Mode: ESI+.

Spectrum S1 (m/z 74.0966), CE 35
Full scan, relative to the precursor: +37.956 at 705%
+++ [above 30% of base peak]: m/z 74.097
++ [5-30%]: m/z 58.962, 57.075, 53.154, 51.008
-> Composition C4H12N+; not identified further. Possibly formed in the source. RT 3.0 min.

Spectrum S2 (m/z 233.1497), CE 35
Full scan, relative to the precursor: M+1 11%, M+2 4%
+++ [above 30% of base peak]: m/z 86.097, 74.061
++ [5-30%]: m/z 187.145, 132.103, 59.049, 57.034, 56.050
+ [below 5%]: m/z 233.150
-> Neutral losses: CH2O2 to 187.145. Ion C10H21N2O4+, likely [M+H]+ of C10H20N2O4; structure open. Confidence 0.99. RT 3.0 min.
Structure candidates for C10H20N2O4 [M+H]+, most likely first: Threonylleucine, CC(C)CC(NC(=O)C(N)C(C)O)C(=O)O 0.30; Thr-Ile, CCC(C)C(NC(=O)C(N)C(C)O)C(=O)O 0.10; none of these 0.60

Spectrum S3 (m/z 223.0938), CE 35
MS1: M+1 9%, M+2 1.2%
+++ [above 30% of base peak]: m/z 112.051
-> Composition C8H11N6O2+; not identified further. Confidence 1.00. RT 3.0 min.

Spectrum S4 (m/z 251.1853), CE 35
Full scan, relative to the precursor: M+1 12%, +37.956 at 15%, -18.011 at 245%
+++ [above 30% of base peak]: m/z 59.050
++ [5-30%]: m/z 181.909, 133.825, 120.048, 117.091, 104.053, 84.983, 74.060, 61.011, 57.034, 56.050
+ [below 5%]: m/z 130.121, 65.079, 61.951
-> [M+H]+ of C12H26O5; best candidate, uncertain: Tetrapropylene glycol, CC(O)COC(C)COC(C)COC(C)CO. This scan alone may not settle the call. Confidence 0.51. RT 3.0 min.
Structure candidates for C12H26O5 [M+H]+, most likely first: Tetrapropylene glycol, CC(O)COC(C)COC(C)COC(C)CO 0.51; CC(O)COC(C)COCC(C)OCC(C)O 0.08; CCC(O)OC(C)COCC(C)OC(O)CC 0.04; 1-[2-[2-(2-hydroxypropoxy)propoxy]propoxy]propan-2-ol, CC(O)COCC(C)OCC(C)OCC(C)O 0.03; none of these 0.34

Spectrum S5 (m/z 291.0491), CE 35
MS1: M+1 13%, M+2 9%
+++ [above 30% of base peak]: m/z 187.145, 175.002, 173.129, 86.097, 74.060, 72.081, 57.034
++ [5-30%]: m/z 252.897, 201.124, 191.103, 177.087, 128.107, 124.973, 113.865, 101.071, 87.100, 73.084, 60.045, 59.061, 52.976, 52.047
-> Ranked ion formulas (unconfirmed): C8H12N4O6P+, score 0.35. RT 3.0 min.

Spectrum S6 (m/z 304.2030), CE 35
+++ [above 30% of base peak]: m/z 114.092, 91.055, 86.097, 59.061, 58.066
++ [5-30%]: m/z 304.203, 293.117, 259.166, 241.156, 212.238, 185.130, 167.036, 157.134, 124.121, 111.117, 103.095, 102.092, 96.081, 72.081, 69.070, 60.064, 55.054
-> [M+H]+ of C15H27NO5; best candidate, uncertain: CC1(C)CC(OC(=O)CCC(=O)O)CC(C)(C)N1CCO. What was isolated is the M+2 isotope of that ion. Confidence 0.56. The spectrum may be mixed. RT 3.0 min.

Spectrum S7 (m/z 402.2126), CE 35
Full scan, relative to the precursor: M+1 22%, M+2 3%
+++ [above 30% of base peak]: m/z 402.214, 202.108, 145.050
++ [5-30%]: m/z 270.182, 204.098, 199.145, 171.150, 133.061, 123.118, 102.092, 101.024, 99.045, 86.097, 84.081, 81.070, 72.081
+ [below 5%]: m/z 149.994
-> Ion C19H32NO8+, likely [M+H]+ of C19H31NO8; structure open. Confidence 0.90. RT 3.0 min.
Structure candidates for C19H31NO8 [M+H]+, most likely first: CC1(C)CC(OC(=O)CCC(=O)O)CC(C)(C)N1CCOC(=O)CCC(=O)O (in silico) 0.21; none of these 0.79

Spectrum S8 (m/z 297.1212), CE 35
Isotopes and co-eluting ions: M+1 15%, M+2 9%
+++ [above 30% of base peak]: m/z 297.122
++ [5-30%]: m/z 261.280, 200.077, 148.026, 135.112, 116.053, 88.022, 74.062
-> Composition C12H22KN2O4+; not identified further. This ion alone may not settle the call. RT 3.0 min.

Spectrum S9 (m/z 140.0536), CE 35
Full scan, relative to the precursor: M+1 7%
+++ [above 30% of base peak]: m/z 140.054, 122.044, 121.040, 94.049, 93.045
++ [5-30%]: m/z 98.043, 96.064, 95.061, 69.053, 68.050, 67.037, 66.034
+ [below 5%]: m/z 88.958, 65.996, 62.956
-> Neutral losses: H2O to 122.044, CO2 to 96.064, CH2O2 to 94.049. Composition C6H7N2O2+; not identified further. What was isolated is the M+1 isotope of that ion. RT 3.0 min.

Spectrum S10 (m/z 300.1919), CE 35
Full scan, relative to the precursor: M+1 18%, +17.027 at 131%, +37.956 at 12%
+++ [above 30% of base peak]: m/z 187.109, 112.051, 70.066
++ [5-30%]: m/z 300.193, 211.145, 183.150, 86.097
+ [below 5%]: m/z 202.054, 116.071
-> Ion C14H26N3O4+, likely [M+H]+ of C14H25N3O4; structure open. Confidence 0.97. RT 3.0 min.
Structure candidates for C14H25N3O4 [M+H]+, most likely first: Ile-Pro-Ala, CCC(C)C(N)C(=O)N1CCCC1C(=O)NC(C)C(=O)O 0.16; Leu-Pro-Ala, CC(C)CC(N)C(=O)N1CCCC1C(=O)NC(C)C(=O)O 0.11; none of these 0.73

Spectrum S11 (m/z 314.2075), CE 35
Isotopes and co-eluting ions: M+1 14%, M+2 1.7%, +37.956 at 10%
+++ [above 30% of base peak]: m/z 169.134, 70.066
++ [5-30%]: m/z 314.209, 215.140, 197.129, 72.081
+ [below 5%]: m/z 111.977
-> [M+H]+ of C15H27N3O4; probably Pro-Val-Val, CC(C)C(NC(=O)C(NC(=O)C1CCCN1)C(C)C)C(=O)O or a near isomer. Confidence 0.73. RT 3.0 min.
Structure candidates for C15H27N3O4 [M+H]+, most likely first: Pro-Val-Val, CC(C)C(NC(=O)C(NC(=O)C1CCCN1)C(C)C)C(=O)O 0.73; none of these 0.27

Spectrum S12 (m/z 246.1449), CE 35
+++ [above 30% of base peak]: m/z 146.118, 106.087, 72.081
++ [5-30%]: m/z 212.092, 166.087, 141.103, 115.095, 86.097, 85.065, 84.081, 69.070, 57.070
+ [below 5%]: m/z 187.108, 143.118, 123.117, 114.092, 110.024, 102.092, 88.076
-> Ion C10H20N3O4+, likely [M+H]+ of C10H19N3O4; structure open. Confidence 0.71. The spectrum may be mixed. RT 3.0 min.

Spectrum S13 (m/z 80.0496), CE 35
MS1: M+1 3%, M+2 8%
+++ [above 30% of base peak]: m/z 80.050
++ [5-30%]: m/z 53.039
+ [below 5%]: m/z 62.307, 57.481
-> Neutral losses: HCN to 53.039. Composition C5H6N+; not identified further. This scan alone may not settle the call. Confidence 0.97. RT 3.0 min.

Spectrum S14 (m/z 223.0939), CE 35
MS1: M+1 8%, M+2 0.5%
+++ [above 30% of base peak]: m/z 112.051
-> Composition C8H11N6O2+; not identified further. Confidence 1.00. RT 3.0 min.

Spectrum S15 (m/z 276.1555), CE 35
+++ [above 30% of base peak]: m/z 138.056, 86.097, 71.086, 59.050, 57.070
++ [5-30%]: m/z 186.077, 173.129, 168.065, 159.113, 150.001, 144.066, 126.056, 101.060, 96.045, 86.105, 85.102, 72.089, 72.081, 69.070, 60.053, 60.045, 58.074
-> Tentative composition C11H22N3O5+. This spectrum alone may not be enough to confirm it. Confidence 0.79. The spectrum may be mixed. RT 3.1 min.
Structure candidates for C11H21N3O5 [M+H]+, most likely first: Gly-Ser-Leu, CC(C)CC(NC(=O)C(CO)NC(=O)CN)C(=O)O 0.29; Gly-Ser-Ile, CCC(C)C(NC(=O)C(CO)NC(=O)CN)C(=O)O 0.04; none of these 0.67

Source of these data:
Source: Vibrio cholerae
Mass spectrometer: Thermo Fusion Orbitrap
Study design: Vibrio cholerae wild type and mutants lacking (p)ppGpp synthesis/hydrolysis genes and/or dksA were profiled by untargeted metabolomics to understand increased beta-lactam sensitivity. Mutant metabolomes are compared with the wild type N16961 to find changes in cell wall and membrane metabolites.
Material: bacterial cells
Method: hilic pos
Strain: N16961 background
Run details: factor: mutanat; sample source: Bacterial origin
Data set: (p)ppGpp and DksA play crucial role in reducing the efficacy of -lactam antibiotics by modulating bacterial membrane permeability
